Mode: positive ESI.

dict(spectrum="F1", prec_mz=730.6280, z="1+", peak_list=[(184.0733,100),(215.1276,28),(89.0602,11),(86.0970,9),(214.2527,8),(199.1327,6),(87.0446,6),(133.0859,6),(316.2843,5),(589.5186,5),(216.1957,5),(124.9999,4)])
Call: Low-mass fragments fit 89.0602 C4H9O2+, 87.0446 C4H7O2+, 86.0970 C5H12N+. No formula scored well. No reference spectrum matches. CE 25.

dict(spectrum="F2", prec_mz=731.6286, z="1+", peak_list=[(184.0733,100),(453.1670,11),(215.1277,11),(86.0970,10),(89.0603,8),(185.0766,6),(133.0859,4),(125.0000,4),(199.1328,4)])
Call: Low-mass fragments fit 89.0603 C4H9O2+, 86.0970 C5H12N+. No formula scored well. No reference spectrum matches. CE 25.

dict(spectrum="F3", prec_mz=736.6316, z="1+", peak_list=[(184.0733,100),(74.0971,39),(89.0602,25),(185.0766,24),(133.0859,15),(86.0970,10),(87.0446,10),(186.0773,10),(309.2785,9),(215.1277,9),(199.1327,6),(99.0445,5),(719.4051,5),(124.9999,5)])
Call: Low-mass fragments fit 99.0445 C5H7O2+, 89.0602 C4H9O2+, 87.0446 C4H7O2+, 86.0970 C5H12N+, 74.0971 C4H12N+. Often a marker: 89.0602 (polyethylene glycol unit); isomers are possible. No formula scored well. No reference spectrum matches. CE 25.

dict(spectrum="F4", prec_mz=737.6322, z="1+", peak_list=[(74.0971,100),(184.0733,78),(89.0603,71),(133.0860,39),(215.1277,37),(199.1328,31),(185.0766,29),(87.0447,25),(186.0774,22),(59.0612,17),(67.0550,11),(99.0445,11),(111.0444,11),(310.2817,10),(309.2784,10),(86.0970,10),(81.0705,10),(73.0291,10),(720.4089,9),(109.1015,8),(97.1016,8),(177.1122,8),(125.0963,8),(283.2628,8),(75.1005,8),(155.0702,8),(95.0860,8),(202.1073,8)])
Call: Low-mass fragments fit 111.0444 C6H7O2+, 109.1015 C8H13+, 99.0445 C5H7O2+, 97.1016 C7H13+, 95.0860 C7H11+, 89.0603 C4H9O2+, 87.0447 C4H7O2+, 86.0970 C5H12N+, 81.0705 C6H9+, 74.0971 C4H12N+, 73.0291 C3H5O2+, 67.0550 C5H7+, 59.0612 C2H7N2+. Often a marker: 89.0603 (polyethylene glycol unit); isomers are possible. No formula scored well. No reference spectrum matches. CE 25.

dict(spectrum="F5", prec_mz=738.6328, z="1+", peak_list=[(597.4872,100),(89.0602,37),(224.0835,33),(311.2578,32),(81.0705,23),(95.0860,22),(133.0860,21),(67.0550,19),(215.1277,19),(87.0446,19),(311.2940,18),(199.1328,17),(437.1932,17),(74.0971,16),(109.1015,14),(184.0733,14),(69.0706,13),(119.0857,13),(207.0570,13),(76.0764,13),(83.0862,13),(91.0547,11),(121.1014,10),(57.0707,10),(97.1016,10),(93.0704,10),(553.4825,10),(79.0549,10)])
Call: Low-mass fragments fit 109.1015 C8H13+, 97.1016 C7H13+, 95.0860 C7H11+, 93.0704 C7H9+, 91.0547 C7H7+, 89.0602 C4H9O2+, 87.0446 C4H7O2+, 83.0862 C6H11+, 81.0705 C6H9+, 79.0549 C6H7+, 76.0764 C3H10NO+, 74.0971 C4H12N+, 69.0706 C5H9+, 67.0550 C5H7+, 57.0707 C4H9+. Often a marker: 89.0602 (polyethylene glycol unit); isomers are possible. No formula scored well. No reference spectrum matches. CE 25.

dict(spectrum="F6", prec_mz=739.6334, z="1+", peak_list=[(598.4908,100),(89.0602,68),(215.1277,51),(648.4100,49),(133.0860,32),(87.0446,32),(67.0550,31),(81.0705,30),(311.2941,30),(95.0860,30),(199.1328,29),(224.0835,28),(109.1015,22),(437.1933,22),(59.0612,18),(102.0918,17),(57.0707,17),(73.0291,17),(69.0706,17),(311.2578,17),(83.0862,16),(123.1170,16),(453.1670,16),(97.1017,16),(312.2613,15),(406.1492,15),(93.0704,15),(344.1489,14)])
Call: Low-mass fragments fit 109.1015 C8H13+, 102.0918 C5H12NO+, 97.1017 C7H13+, 95.0860 C7H11+, 93.0704 C7H9+, 89.0602 C4H9O2+, 87.0446 C4H7O2+, 83.0862 C6H11+, 81.0705 C6H9+, 73.0291 C3H5O2+, 69.0706 C5H9+, 67.0550 C5H7+, 59.0612 C2H7N2+, 57.0707 C4H9+. Often a marker: 89.0602 (polyethylene glycol unit); isomers are possible. No formula scored well. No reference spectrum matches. CE 25.

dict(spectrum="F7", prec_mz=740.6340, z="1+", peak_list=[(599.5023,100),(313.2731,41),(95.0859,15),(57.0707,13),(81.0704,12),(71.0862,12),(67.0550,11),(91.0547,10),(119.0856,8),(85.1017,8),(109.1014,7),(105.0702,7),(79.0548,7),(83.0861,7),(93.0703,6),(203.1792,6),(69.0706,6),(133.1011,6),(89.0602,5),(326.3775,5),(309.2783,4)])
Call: Low-mass fragments fit 105.0702 C8H9+, 95.0859 C7H11+, 93.0703 C7H9+, 91.0547 C7H7+, 89.0602 C4H9O2+, 85.1017 C6H13+, 83.0861 C6H11+, 81.0704 C6H9+, 79.0548 C6H7+, 71.0862 C5H11+, 69.0706 C5H9+, 67.0550 C5H7+, 57.0707 C4H9+. No formula scored well. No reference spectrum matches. CE 25.

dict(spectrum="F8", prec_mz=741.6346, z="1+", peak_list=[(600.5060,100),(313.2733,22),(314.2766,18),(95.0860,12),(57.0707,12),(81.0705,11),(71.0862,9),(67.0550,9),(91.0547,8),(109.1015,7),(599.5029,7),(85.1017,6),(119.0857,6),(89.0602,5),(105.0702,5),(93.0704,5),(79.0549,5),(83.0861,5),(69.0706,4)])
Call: Low-mass fragments fit 109.1015 C8H13+, 105.0702 C8H9+, 95.0860 C7H11+, 93.0704 C7H9+, 91.0547 C7H7+, 89.0602 C4H9O2+, 85.1017 C6H13+, 81.0705 C6H9+, 71.0862 C5H11+, 67.0550 C5H7+, 57.0707 C4H9+. No formula scored well. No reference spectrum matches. CE 25.

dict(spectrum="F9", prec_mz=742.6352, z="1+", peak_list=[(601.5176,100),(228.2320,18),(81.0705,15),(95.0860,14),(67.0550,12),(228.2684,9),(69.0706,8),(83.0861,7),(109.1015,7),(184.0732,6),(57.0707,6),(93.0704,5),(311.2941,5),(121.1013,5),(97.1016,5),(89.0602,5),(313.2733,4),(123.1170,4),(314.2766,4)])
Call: Low-mass fragments fit 109.1015 C8H13+, 95.0860 C7H11+, 93.0704 C7H9+, 83.0861 C6H11+, 81.0705 C6H9+, 69.0706 C5H9+, 67.0550 C5H7+, 57.0707 C4H9+. No formula scored well. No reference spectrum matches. CE 25.

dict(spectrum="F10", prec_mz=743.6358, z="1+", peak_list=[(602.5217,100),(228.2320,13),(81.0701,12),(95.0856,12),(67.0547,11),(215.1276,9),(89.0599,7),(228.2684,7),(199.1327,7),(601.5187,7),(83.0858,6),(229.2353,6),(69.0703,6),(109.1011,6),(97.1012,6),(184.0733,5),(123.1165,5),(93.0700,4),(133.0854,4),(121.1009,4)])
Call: Low-mass fragments fit 89.0599 C4H9O2+, 83.0858 C6H11+, 81.0701 C6H9+, 69.0703 C5H9+, 67.0547 C5H7+. No formula scored well. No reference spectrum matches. CE 25.

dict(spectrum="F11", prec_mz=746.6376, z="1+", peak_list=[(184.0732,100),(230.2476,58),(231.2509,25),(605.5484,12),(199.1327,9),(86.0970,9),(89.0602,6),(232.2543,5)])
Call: Low-mass fragments fit 89.0602 C4H9O2+, 86.0970 C5H12N+. No formula scored well. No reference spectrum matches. CE 25.

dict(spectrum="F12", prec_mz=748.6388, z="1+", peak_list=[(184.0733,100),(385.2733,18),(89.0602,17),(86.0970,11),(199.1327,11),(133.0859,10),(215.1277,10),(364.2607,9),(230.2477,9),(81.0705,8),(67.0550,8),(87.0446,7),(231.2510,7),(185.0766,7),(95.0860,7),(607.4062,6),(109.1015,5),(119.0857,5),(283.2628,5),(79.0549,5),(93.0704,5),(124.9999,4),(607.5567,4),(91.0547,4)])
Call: Low-mass fragments fit 109.1015 C8H13+, 95.0860 C7H11+, 89.0602 C4H9O2+, 87.0446 C4H7O2+, 86.0970 C5H12N+, 81.0705 C6H9+, 67.0550 C5H7+. Often a marker: 89.0602 (polyethylene glycol unit); isomers are possible. No formula scored well. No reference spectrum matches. CE 25.

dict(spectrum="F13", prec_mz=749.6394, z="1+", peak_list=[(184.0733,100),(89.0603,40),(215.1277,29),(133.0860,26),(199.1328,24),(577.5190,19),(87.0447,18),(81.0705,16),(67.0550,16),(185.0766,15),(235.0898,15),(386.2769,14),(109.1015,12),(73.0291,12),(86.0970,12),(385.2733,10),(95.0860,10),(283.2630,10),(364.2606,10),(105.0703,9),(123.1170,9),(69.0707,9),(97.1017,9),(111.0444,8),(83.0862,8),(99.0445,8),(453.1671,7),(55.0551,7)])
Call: Low-mass fragments fit 111.0444 C6H7O2+, 109.1015 C8H13+, 105.0703 C8H9+, 99.0445 C5H7O2+, 97.1017 C7H13+, 95.0860 C7H11+, 89.0603 C4H9O2+, 87.0447 C4H7O2+, 86.0970 C5H12N+, 83.0862 C6H11+, 81.0705 C6H9+, 73.0291 C3H5O2+, 69.0707 C5H9+, 67.0550 C5H7+. Often a marker: 89.0603 (polyethylene glycol unit); isomers are possible. No formula scored well. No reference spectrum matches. CE 25.

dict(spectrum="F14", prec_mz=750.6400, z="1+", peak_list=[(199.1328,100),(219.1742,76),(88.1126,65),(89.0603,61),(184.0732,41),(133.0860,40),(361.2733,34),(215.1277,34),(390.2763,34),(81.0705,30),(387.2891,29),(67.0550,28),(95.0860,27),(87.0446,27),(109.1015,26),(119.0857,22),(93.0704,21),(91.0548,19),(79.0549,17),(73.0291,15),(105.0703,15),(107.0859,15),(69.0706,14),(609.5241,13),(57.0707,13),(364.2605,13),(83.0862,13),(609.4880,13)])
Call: Low-mass fragments fit 109.1015 C8H13+, 107.0859 C8H11+, 105.0703 C8H9+, 95.0860 C7H11+, 93.0704 C7H9+, 91.0548 C7H7+, 89.0603 C4H9O2+, 88.1126 C5H14N+, 87.0446 C4H7O2+, 83.0862 C6H11+, 81.0705 C6H9+, 79.0549 C6H7+, 73.0291 C3H5O2+, 69.0706 C5H9+, 67.0550 C5H7+, 57.0707 C4H9+. Often a marker: 91.0548 (benzyl or tropylium), 89.0603 (polyethylene glycol unit); isomers are possible. No formula scored well. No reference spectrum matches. CE 25.

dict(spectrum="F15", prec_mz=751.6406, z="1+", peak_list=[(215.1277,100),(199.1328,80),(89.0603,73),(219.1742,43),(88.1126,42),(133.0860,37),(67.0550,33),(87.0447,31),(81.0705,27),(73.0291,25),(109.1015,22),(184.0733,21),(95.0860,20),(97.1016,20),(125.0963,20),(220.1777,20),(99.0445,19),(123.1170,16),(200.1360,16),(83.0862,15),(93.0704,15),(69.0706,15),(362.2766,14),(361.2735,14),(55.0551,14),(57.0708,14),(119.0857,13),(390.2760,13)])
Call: Low-mass fragments fit 109.1015 C8H13+, 99.0445 C5H7O2+, 97.1016 C7H13+, 95.0860 C7H11+, 93.0704 C7H9+, 89.0603 C4H9O2+, 88.1126 C5H14N+, 87.0447 C4H7O2+, 83.0862 C6H11+, 81.0705 C6H9+, 73.0291 C3H5O2+, 69.0706 C5H9+, 67.0550 C5H7+. Often a marker: 89.0603 (polyethylene glycol unit); isomers are possible. No formula scored well. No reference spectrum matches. CE 25.

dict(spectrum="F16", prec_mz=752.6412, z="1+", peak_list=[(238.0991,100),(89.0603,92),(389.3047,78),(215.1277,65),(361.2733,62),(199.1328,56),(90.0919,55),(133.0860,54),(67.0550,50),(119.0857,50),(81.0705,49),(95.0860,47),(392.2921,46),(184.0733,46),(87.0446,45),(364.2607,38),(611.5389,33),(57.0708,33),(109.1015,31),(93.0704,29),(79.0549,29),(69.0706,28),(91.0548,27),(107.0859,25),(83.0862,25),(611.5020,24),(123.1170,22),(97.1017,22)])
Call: Low-mass fragments fit 109.1015 C8H13+, 107.0859 C8H11+, 97.1017 C7H13+, 95.0860 C7H11+, 93.0704 C7H9+, 91.0548 C7H7+, 90.0919 C4H12NO+, 89.0603 C4H9O2+, 87.0446 C4H7O2+, 83.0862 C6H11+, 81.0705 C6H9+, 79.0549 C6H7+, 69.0706 C5H9+, 67.0550 C5H7+, 57.0708 C4H9+. Often a marker: 91.0548 (benzyl or tropylium), 89.0603 (polyethylene glycol unit); isomers are possible. No formula scored well. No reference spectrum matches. CE 25.

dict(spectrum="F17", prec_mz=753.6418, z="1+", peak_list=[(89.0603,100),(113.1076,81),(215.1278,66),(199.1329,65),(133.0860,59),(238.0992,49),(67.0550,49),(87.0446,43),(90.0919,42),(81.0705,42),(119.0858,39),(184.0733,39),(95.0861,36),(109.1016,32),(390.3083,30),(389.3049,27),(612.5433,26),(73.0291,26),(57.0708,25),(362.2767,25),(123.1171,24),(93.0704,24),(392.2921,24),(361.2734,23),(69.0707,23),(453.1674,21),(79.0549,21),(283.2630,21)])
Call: Low-mass fragments fit 113.1076 C6H13N2+, 109.1016 C8H13+, 95.0861 C7H11+, 93.0704 C7H9+, 90.0919 C4H12NO+, 89.0603 C4H9O2+, 87.0446 C4H7O2+, 81.0705 C6H9+, 79.0549 C6H7+, 73.0291 C3H5O2+, 69.0707 C5H9+, 67.0550 C5H7+. Often a marker: 89.0603 (polyethylene glycol unit); isomers are possible. No formula scored well. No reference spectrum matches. CE 25.

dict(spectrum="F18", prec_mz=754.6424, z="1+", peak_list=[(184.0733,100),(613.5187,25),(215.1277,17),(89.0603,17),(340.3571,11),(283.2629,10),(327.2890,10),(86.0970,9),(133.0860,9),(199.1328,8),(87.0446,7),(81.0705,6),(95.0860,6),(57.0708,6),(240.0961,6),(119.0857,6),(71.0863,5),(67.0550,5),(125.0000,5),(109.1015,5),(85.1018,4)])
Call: Low-mass fragments fit 95.0860 C7H11+, 89.0603 C4H9O2+, 87.0446 C4H7O2+, 86.0970 C5H12N+, 81.0705 C6H9+, 71.0863 C5H11+. Often a marker: 89.0603 (polyethylene glycol unit); isomers are possible. No formula scored well. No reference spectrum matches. CE 25.

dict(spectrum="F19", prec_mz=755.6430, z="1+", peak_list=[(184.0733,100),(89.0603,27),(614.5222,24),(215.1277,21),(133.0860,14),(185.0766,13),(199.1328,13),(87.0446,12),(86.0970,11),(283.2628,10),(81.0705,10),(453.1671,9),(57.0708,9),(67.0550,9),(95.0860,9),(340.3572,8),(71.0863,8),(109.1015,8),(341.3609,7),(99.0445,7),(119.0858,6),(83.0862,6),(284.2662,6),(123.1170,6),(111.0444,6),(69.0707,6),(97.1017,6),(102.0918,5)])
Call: Low-mass fragments fit 111.0444 C6H7O2+, 109.1015 C8H13+, 102.0918 C5H12NO+, 99.0445 C5H7O2+, 97.1017 C7H13+, 95.0860 C7H11+, 89.0603 C4H9O2+, 87.0446 C4H7O2+, 86.0970 C5H12N+, 83.0862 C6H11+, 81.0705 C6H9+, 71.0863 C5H11+, 69.0707 C5H9+, 67.0550 C5H7+. Often a marker: 89.0603 (polyethylene glycol unit); isomers are possible. No formula scored well. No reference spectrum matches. CE 25.

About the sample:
Organism: Mus musculus
Instrument: Thermo Q Exactive Plus Orbitrap
Time: 12 weeks
Material: liver
Treatment: vehicle (PBS)
This injection: chromatography: None (Direct infusion); sample source: Liver; condition: PBS
Project: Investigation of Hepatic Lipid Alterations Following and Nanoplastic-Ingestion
